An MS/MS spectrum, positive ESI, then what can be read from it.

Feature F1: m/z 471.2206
203.0527 263 C6H12NaO6+
243.1356 75 C14H20NaO2+
423.1982 999 C20H32NaO8+ (CH4O2 lost)
471.2152 223 precursor
Annotation: Likely formula C21H36O10 ([M+Na]+, ion C21H36NaO10+). This scan alone may not settle the call. (p = 0.87). Elutes at 4.5 min.

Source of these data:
Source: Pycnanthemum tenuifolium
Acquired on: Orbitrap Fusion
Study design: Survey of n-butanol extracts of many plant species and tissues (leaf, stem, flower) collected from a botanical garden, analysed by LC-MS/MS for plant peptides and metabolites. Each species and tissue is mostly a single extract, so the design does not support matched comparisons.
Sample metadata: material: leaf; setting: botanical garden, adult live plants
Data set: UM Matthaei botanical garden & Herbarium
